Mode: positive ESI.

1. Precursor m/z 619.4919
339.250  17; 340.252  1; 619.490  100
Best ion formula, uncertain: C36H68NaO6+. Confidence 0.57.
Fragment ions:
  339.250 C18H36NaO4+
  619.490 precursor

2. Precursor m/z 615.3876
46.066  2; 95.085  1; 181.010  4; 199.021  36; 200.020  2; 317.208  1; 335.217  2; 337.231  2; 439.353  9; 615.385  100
Best ion formula, uncertain: C34H56NaO8+. Confidence 0.69.
Fragment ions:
  181.010 C6H6NaO5+
  199.021 C6H8NaO6+
  335.217 C18H32NaO4+
  439.353 C28H48NaO2+ (loss of C6H8O6)
  615.385 precursor

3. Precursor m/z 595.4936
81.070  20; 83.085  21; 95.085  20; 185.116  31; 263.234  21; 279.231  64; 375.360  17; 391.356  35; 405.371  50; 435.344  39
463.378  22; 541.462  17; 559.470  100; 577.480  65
Best ion formula, uncertain: C36H67O6+. Confidence 0.69.
Fragment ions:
  81.070 C6H9+
  83.085 C6H11+
  95.085 C7H11+
  185.116 C10H17O3+
  279.231 C18H31O2+
  375.360 C26H47O+
  391.356 C26H47O2+
  405.371 C27H49O2+ (loss of C9H18O4)
  435.344 C27H47O4+ (loss of C9H20O2)
  463.378 C29H51O4+ (loss of C7H16O2)
  541.462 C36H61O3+ (loss of 3 H2O)
  559.470 C36H63O4+ (loss of 2 H2O)
  577.480 C36H65O5+ (loss of H2O)
Chance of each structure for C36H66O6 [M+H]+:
  CCCCCCC1C=CC(CCCCCCCC(=O)O)C(C(O)C(O)CCCCCCCC(=O)O)C1CCCCCC (in silico) (13%)
  CCCCCCC(O)CC=CCCCCCCC(C(=O)O)C(=CCC(O)CCCCCC)CCCCCCCC(=O)O (4%)
  CCCCCCC(O)CC=CCCCCCCC(C(=O)O)C(=CCCCCCCCCO)CCCCCCCC(=O)O (4%)
  not listed (79%)

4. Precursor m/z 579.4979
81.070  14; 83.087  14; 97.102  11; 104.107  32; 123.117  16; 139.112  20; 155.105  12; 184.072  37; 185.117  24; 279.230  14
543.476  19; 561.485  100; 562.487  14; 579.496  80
Losses from the precursor: H2O to 561.485, 2 H2O to 543.476. By mass alone: 139.112 C9H15O+, 123.117 C9H15+, 104.107 C5H14NO+, 97.102 C7H13+, 81.070 C6H9+. Often a marker: 104.107 (choline); isomers are possible.

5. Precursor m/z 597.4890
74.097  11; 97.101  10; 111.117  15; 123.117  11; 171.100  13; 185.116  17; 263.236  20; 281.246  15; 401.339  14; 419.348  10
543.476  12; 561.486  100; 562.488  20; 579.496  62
By mass alone: 123.117 C9H15+, 111.117 C8H15+, 97.101 C7H13+, 74.097 C4H12N+.

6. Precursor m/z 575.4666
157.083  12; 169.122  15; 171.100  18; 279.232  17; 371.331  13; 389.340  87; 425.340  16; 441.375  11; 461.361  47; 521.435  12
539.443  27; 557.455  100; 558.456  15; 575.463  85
Tentatively the lipid FA 36:5;O3 (C36H62O5, [M+H]+). Confidence 0.50.
Fragment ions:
  169.122 C10H17O2+
  279.232 C18H31O2+
  371.331 C26H43O+
  389.340 C26H45O2+ (loss of C10H18O3)
  461.361 C29H49O4+ (loss of C7H14O)
  521.435 C36H57O2+ (loss of 3 H2O)
  539.443 C36H59O3+ (loss of 2 H2O)
  557.455 C36H61O4+ (loss of H2O)
  575.463 precursor

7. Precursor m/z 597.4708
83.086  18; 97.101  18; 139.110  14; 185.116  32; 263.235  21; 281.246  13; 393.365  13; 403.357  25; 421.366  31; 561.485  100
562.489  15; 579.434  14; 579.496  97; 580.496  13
By mass alone: 97.101 C7H13+, 83.086 C6H11+.

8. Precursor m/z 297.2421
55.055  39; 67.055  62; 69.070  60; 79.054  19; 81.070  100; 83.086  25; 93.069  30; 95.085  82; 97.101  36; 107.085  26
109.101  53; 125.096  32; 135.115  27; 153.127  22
Tentatively the lipid FA 18:1;O2 (C18H34O4, [M+H-H2O]+). Confidence 0.53.
Fragment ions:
  55.055 C4H7+
  67.055 C5H7+
  69.070 C5H9+
  79.054 C6H7+
  81.070 C6H9+
  83.086 C6H11+
  93.069 C7H9+
  95.085 C7H11+
  97.101 C7H13+
  107.085 C8H11+ (loss of C10H22O3)
  109.101 C8H13+ (loss of C10H20O3)
  125.096 C8H13O+ (loss of C10H20O2)
  153.127 C10H17O+ (loss of C8H16O2)

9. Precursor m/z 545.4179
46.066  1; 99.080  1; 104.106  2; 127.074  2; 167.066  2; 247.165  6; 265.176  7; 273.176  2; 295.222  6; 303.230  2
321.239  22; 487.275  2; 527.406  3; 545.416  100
Losses from the precursor: H2O to 527.406. By mass alone: 104.106 C5H14NO+.

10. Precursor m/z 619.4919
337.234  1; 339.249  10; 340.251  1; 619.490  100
Best ion formula, uncertain: C36H68NaO6+. Confidence 0.61.
Fragment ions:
  337.234 C18H34NaO4+
  339.249 C18H36NaO4+
  619.490 precursor

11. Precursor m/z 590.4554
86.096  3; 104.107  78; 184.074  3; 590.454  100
Tentatively the lipid LPC O-24:2 (C32H64NO6P, [M+H]+). Confidence 0.66.
Fragment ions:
  104.107 C5H14NO+
  590.454 precursor

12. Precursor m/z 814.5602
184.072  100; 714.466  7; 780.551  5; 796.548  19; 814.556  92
Best ion formula, uncertain: C44H81NO10P+. Class: Glycerophospholipids. Confidence 0.83.
Fragment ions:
  184.072 C5H15NO4P+
  714.466 C38H69NO9P+ (loss of C6H12O)
  796.548 C44H79NO9P+ (loss of H2O)
  814.556 precursor

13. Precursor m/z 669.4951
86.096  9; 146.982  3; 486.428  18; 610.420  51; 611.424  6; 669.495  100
Tentatively the lipid SM 30:1;O2 (C35H71N2O6P, [M+Na]+). Confidence 0.52.
Fragment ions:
  86.096 C5H12N+
  146.982 C2H5NaO4P+
  610.420 C32H62NNaO6P+ (loss of C3H9N)
  669.495 precursor

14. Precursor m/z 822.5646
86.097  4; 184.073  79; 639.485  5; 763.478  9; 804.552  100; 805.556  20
Likely the lipid PC 38:6;O (C46H80NO9P, [M+H]+). Confidence 0.81.
Fragment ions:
  184.073 C5H15NO4P+
  804.552 C46H79NO8P+ (loss of H2O)

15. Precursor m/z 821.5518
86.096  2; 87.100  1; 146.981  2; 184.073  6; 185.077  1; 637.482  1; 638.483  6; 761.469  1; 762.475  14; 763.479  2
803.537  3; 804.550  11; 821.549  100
Best ion formula, uncertain: C44H80NNaO9P+. What was isolated is the M+1 isotope of that ion.

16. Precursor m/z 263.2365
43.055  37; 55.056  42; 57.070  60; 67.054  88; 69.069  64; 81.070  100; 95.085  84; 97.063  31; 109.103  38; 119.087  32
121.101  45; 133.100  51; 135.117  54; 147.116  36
The ion is C18H31O+. Class: Fatty Acyls. Confidence 1.00.
Fragment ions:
  43.055 C3H7+
  57.070 C4H9+
  67.054 C5H7+ (loss of C13H24O)
  69.069 C5H9+ (loss of C13H22O)
  81.070 C6H9+ (loss of C12H22O)
  95.085 C7H11+ (loss of C11H20O)
  121.101 C9H13+ (loss of C9H18O)
  135.117 C10H15+ (loss of C8H16O)
  147.116 C11H15+ (loss of C7H16O)

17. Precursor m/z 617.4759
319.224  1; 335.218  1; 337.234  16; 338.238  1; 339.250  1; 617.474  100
Best ion formula, uncertain: C36H66NaO6+. Confidence 0.68.
Fragment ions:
  319.224 C18H32NaO3+
  335.218 C18H32NaO4+
  337.234 C18H34NaO4+
  339.250 C18H36NaO4+
  617.474 precursor

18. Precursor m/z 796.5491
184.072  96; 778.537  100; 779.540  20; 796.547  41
Likely the lipid PC 36:5;O (C44H78NO9P, [M+H]+). Confidence 0.89.
Fragment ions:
  184.072 C5H15NO4P+
  778.537 C44H77NO8P+ (loss of H2O)
  796.547 precursor

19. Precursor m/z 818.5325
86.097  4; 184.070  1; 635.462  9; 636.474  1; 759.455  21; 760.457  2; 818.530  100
Likely the lipid PC 36:5;O (C44H78NO9P, [M+Na]+). This ion alone may not settle the call. Confidence 0.81.
Fragment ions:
  86.097 C5H12N+
  759.455 C41H69NaO9P+ (loss of C3H9N)
  818.530 precursor

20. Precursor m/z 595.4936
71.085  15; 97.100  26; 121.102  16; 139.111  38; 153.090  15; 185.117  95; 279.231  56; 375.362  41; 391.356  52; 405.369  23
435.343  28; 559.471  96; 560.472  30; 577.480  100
Best ion formula, uncertain: C36H67O6+. Confidence 0.73.
Fragment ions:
  71.085 C5H11+
  121.102 C9H13+
  139.111 C9H15O+
  153.090 C9H13O2+
  185.117 C10H17O3+
  279.231 C18H31O2+
  375.362 C26H47O+
  391.356 C26H47O2+
  559.471 C36H63O4+ (loss of 2 H2O)
  577.480 C36H65O5+ (loss of H2O)
Chance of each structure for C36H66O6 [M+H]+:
  CCCCCCC1C=CC(CCCCCCCC(=O)O)C(C(O)C(O)CCCCCCCC(=O)O)C1CCCCCC (in silico) (10%)
  CCCCCCC(O)CC=CCCCCCCC(C(=O)O)C(=CCCCCCCCCO)CCCCCCCC(=O)O (5%)
  CCCCCCC(O)CC=CCCCCCCC(C(=O)O)C(=CCC(O)CCCCCC)CCCCCCCC(=O)O (4%)
  not listed (81%)

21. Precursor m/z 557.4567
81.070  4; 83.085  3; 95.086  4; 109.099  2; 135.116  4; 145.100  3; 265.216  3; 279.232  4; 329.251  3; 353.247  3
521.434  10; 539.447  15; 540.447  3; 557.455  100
Best ion formula, uncertain: C36H61O4+. Confidence 0.80.
Fragment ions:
  81.070 C6H9+
  83.085 C6H11+
  95.086 C7H11+
  135.116 C10H15+
  145.100 C11H13+
  265.216 C17H29O2+
  279.232 C18H31O2+
  521.434 C36H57O2+ (loss of 2 H2O)
  539.447 C36H59O3+ (loss of H2O)
  557.455 precursor

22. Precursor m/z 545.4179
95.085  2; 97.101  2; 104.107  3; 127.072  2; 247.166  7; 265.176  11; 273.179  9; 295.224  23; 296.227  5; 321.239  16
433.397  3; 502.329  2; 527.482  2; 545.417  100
By mass alone: 104.107 C5H14NO+, 97.101 C7H13+, 95.085 C7H11+.

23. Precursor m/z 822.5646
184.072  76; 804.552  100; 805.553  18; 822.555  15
Likely the lipid PC 38:6;O (C46H80NO9P, [M+H]+). Confidence 0.82.
Fragment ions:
  184.072 C5H15NO4P+
  804.552 C46H79NO8P+ (loss of H2O)
  822.555 precursor

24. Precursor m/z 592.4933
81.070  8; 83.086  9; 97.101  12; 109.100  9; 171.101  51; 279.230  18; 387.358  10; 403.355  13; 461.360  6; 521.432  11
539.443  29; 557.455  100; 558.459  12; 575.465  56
Ion C36H66NO5+, likely [M+NH4]+ of C36H62O5; structure open. Confidence 0.80.
Fragment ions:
  81.070 C6H9+
  83.086 C6H11+
  97.101 C7H13+
  109.100 C8H13+
  171.101 C9H15O3+
  403.355 C27H47O2+ (loss of C9H19NO3)
  461.360 C29H49O4+ (loss of C7H17NO)
  521.432 C36H57O2+ (loss of H9NO3)
  539.443 C36H59O3+ (loss of 2 H2O + NH3)
  557.455 C36H61O4+ (loss of H2O + NH3)
  575.465 C36H63O5+ (loss of NH3)

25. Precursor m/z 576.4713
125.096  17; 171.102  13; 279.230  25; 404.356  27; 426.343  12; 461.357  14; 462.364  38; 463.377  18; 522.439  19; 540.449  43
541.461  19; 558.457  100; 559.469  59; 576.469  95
Losses from the precursor: 2 H2O to 540.449, 3 H2O to 522.439.

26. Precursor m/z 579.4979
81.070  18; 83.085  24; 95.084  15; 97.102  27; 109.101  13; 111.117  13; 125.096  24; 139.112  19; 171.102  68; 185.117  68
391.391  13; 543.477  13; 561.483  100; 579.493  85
Losses from the precursor: 2 H2O to 543.477. By mass alone: 139.112 C9H15O+, 125.096 C8H13O+, 111.117 C8H15+, 109.101 C8H13+, 83.085 C6H11+, 81.070 C6H9+.

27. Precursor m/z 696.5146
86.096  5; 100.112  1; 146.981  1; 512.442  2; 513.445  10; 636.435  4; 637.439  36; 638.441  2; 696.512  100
Best ion formula, uncertain: C37H73N2NaO6P+. What was isolated is the M+1 isotope of that ion.

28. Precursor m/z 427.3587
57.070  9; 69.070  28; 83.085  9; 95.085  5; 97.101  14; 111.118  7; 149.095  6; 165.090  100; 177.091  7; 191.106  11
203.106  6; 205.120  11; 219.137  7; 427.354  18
Ion C29H47O2+, likely [M+H]+ of C29H46O2; structure open. Class: Prenol lipids. Confidence 0.83.
Fragment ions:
  57.070 C4H9+
  69.070 C5H9+
  83.085 C6H11+
  95.085 C7H11+
  97.101 C7H13+
  111.118 C8H15+
  149.095 C10H13O+
  165.090 C10H13O2+
  177.091 C11H13O2+
  191.106 C12H15O2+
  203.106 C13H15O2+
  219.137 C14H19O2+
  427.354 precursor
Chance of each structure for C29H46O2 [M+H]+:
  CC(C)=CCCC(C)=CCCC(C)CCCC1(C)CCc2c(C)c(O)c(C)c(C)c2O1 (49%)
  not listed (51%)

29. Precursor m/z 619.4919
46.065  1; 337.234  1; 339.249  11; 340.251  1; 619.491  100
Best ion formula, uncertain: C36H68NaO6+. Confidence 0.61.
Fragment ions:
  337.234 C18H34NaO4+
  339.249 C18H36NaO4+
  619.491 precursor

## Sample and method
Organism or sample type: Homo sapiens
Mass spectrometer: 6545 Q-TOF LC/MS
Dataset: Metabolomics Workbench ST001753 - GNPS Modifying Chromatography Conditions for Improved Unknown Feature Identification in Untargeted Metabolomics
Keywords: GNPS
MassIVE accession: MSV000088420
